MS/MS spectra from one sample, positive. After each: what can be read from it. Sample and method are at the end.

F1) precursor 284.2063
89.0597; 366 "C4H9O2+" / 103.0390; 79 "C4H7O3+" / 133.0860; 387 "C6H13O3+" / 177.1122; 76 / 221.1023; 48 /
239.1489; 999 "C10H23O6+ (C2H7N lost)"
-> [M+NH4]+ of C12H26O6; best candidate, uncertain: 3,6,9,12,15-Pentaoxaheptadecan-1-ol, CCOCCOCCOCCOCCOCCO. Likely class: Organooxygen compounds. Elutes at 387 s.
Candidates for C12H26O6 [M+NH4]+, with the chance of each: 0.54 3,6,9,12,15-Pentaoxaheptadecan-1-ol, CCOCCOCCOCCOCCOCCO; 0.46 other

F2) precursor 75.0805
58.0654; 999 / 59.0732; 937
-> Ion formula probably C4H11O+. Much of the strong signal is not assigned to this ion. Elutes at 388 s.

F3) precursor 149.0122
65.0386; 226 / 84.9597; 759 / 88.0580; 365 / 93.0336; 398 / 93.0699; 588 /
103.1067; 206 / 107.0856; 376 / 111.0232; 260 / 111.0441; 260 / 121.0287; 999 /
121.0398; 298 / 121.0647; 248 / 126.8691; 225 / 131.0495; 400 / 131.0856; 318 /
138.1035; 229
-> No annotation. Elutes at 390 s.

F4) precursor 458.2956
50.9204; 27 / 50.9218; 9 / 70.0652; 195 "C4H8N+" / 72.0808; 22 "C4H10N+" / 84.0808; 23 "C5H10N+" /
86.0965; 13 "C5H12N+" / 88.0757; 13 "C4H10NO+" / 89.0596; 29 "C4H9O2+" / 114.0914; 178 "C6H12NO+" / 132.1019; 11 "C6H14NO2+" /
173.0921; 15 / 176.1281; 64 "C8H18NO3+" / 220.1543; 126 "C10H22NO4+" / 264.1805; 103 "C12H26NO5+" / 308.2072; 72 "C14H30NO6+" /
352.2327; 26 "C16H34NO7+" / 458.2962; 999 "C20H44NO10+ precursor"
-> Ion C20H44NO10+, likely [M+H]+ of C20H43NO10; structure open. Elutes at 391 s.
Candidates for C20H43NO10 [M+H]+, with the chance of each: 0.34 OCCOCCOCCOCCNCCOCCOCCOCCOCCOCCO; 0.16 OCCOCCOCCOCCOCCNCCOCCOCCOCCOCCO; 0.50 other

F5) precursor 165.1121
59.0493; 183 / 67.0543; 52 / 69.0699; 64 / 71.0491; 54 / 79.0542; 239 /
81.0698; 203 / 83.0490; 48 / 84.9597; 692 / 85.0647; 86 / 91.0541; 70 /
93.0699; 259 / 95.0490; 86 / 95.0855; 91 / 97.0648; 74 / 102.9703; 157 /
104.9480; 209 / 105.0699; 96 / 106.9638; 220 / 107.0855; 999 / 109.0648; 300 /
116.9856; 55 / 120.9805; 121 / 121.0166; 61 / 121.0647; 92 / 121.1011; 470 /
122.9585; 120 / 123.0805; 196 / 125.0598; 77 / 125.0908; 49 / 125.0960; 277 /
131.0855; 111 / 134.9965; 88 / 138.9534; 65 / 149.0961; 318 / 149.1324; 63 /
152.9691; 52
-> Composition C7H17O4+; not identified further. This scan alone may not settle the call. Much of the strong signal is not assigned to this ion. Elutes at 394 s.

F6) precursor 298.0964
61.0108; 47 "C2H5S+" / 136.0619; 999 "C5H6N5+ protonated adenine" / 137.0589; 235 "C8H9O2+" / 137.0652; 716
-> Likely 5'-methylthioadenosine, CSCC1OC(n2cnc3c(N)ncnc32)C(O)C1O (C11H15N5O3S, [M+H]+). Likely class: 5'-deoxyribonucleosides. Elutes at 395 s.
Candidates for C11H15N5O3S [M+H]+, with the chance of each: 0.80 5'-methylthioadenosine, CSCC1OC(n2cnc3c(N)ncnc32)C(O)C1O; 0.03 CSCC1OCC(O)(n2cnc3c(N)ncnc32)C1O; 0.17 other

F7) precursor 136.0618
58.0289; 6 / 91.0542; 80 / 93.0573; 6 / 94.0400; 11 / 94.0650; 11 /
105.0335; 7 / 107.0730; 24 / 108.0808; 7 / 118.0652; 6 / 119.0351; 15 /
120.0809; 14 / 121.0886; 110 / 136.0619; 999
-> Composition C5H6N5+; not identified further. Elutes at 395 s.

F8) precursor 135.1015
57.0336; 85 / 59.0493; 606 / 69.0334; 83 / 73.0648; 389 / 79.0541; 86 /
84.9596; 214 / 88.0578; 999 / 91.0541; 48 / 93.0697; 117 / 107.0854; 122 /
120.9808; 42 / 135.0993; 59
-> Ion C6H15O3+, likely [M+H]+ of C6H14O3; structure open. Elutes at 398 s.

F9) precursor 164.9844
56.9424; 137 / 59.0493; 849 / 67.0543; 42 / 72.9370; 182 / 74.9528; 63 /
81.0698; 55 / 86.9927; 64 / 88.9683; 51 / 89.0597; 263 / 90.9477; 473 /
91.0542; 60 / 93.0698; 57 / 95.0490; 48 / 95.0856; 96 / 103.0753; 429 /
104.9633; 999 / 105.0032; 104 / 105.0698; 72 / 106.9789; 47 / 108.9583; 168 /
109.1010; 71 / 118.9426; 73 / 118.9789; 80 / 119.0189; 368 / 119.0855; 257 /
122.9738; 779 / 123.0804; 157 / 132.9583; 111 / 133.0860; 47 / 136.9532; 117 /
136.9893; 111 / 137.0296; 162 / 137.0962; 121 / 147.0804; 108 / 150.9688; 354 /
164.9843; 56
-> Reads as iron adduct ion (FeC3H9O4+). Elutes at 399 s.

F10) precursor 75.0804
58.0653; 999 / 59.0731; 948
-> Ion formula probably C4H11O+. Much of the strong signal is not assigned to this ion. Elutes at 399 s.

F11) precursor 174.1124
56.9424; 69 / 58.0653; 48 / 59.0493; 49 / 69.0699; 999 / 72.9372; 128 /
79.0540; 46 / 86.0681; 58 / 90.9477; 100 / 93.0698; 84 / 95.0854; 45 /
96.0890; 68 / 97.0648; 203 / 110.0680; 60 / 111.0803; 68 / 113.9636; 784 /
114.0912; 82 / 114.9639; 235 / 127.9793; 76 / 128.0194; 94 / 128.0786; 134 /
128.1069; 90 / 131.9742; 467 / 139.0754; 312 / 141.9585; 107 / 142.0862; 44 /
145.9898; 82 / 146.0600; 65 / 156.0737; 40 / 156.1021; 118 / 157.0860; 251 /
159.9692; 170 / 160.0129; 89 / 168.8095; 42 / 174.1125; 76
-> Ion C8H16NO3+, likely [M+NH4]+ of C8H12O3; structure open. Elutes at 400 s.

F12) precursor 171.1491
55.0545; 62 "C4H7+" / 57.0338; 34 "C3H5O+" / 57.0701; 67 "C4H9+" / 67.0543; 42 "C5H7+" / 69.0699; 68 "C5H9+" /
71.0492; 42 "C4H7O+" / 72.0444; 439 "C3H6NO+ (C6H13N lost)" / 73.0283; 55 / 79.0543; 45 "C6H7+ (C3H12N2O lost)" / 81.0699; 70 "C6H9+ (C3H10N2O lost)" /
83.0491; 65 "C5H7O+ (C4H12N2 lost)" / 83.0855; 186 "C6H11+ (C3H8N2O lost)" / 89.0709; 625 "C3H9N2O+ (C6H10 lost)" / 93.0699; 164 "C7H9+ (C2H10N2O lost)" / 95.0491; 48 /
95.0856; 45 "C7H11+ (C2H8N2O lost)" / 97.0648; 75 "C6H9O+ (C3H10N2 lost)" / 99.0442; 36 / 101.0598; 38 / 107.0855; 167 "C8H11+ (CH8N2O lost)" /
109.0650; 35 / 109.1011; 50 "C8H13+ (CH6N2O lost)" / 111.0440; 107 / 111.0804; 170 "C7H11O+ (C2H8N2 lost)" / 125.0598; 35 /
125.0961; 172 "C8H13O+ (CH6N2 lost)" / 135.0804; 80 / 135.1169; 32 / 139.0753; 35 / 153.0546; 39 /
153.0910; 194 / 153.1274; 35 / 157.0180; 57 / 171.1493; 999 "C9H19N2O+ precursor"
-> [M+H]+ of C9H18N2O; best candidate, uncertain: 3-Cyclohexyl-1,1-dimethylurea, CN(C)C(=O)NC1CCCCC1. Elutes at 401 s.
Candidates for C9H18N2O [M+H]+, with the chance of each: 0.52 3-Cyclohexyl-1,1-dimethylurea, CN(C)C(=O)NC1CCCCC1; 0.04 N,N,4,4,6-pentamethyl-5,6-dihydro-1,3-oxazin-2-amine, CC1CC(C)(C)N=C(N(C)C)O1; 0.44 other

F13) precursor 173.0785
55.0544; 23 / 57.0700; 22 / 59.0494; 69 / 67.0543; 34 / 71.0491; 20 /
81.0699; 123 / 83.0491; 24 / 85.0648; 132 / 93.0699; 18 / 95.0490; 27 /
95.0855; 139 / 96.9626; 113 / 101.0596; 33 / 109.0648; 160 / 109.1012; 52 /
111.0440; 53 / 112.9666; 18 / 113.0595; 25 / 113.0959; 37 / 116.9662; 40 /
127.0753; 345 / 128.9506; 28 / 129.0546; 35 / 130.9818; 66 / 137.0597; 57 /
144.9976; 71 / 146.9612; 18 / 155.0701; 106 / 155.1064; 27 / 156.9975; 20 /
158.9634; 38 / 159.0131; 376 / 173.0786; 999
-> Ion formula probably C6H14NaO4+. The call may need more than this one scan. Elutes at 402 s.

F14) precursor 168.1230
75.9353; 45 / 77.9510; 55 / 89.0597; 999 "C4H9O2+ (C2H9NO2 lost)" / 91.9666; 75 / 107.0702; 75 "C4H11O3+ (C2H7NO lost)" /
108.0888; 84 / 109.0647; 55 / 109.9772; 55 / 110.0600; 185 / 122.1044; 44 /
133.0859; 108 "C6H13O3+ (H2O + NH3 lost)" / 140.1067; 42 / 150.0913; 49 / 151.0964; 610 "C6H15O4+ (NH3 lost)" / 153.9671; 56
-> [M+NH4]+ of C6H14O4; best candidate, uncertain: Triethylene glycol, OCCOCCOCCO. Likely class: Organooxygen compounds. Elutes at 403 s.
Candidates for C6H14O4 [M+NH4]+, with the chance of each: 0.50 Triethylene glycol, OCCOCCOCCO; 0.50 other

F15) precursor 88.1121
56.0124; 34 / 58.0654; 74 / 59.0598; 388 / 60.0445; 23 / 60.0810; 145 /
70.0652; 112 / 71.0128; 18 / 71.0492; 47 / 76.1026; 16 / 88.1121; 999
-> Ion C5H14N+, likely [M+H]+ of C5H13N; structure open. Elutes at 403 s.

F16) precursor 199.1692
55.0545; 116 "C4H7+" / 57.0700; 42 "C4H9+" / 67.0543; 45 "C5H7+" / 69.0700; 999 "C5H9+" / 71.0492; 99 "C4H7O+" /
74.0964; 307 / 81.0699; 110 "C6H9+" / 83.0856; 117 "C6H11+" / 85.0647; 56 "C5H9O+" / 93.0698; 106 "C7H9+" /
95.0490; 50 "C6H7O+" / 95.0855; 84 "C7H11+" / 97.0649; 71 "C6H9O+" / 97.1010; 46 "C7H13+" / 100.0757; 109 /
107.0854; 105 "C8H11+ (C4H12O2 lost)" / 111.0804; 62 "C7H11O+ (C5H12O lost)" / 111.1168; 803 "C8H15+ (C4H8O2 lost)" / 121.1011; 93 "C9H13+ (C3H10O2 lost)" / 123.1167; 45 "C9H15+ (C3H8O2 lost)" /
135.0806; 78 / 139.0752; 59 / 140.1069; 58 / 153.0908; 65 / 163.0753; 53 /
163.1479; 70 "C12H19+ (2 H2O lost)" / 181.0860; 94 / 181.1223; 50 / 199.1692; 52 "C12H23O2+ precursor"
-> Ion C12H23O2+, likely [M+H]+ of C12H22O2; structure open. Elutes at 404 s.

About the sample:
Acquired on: Q Exactive HF
This injection: run type: pooled QC; method: reverse phase, positive mode, data dependent acquisition, Q Exactive HF
Data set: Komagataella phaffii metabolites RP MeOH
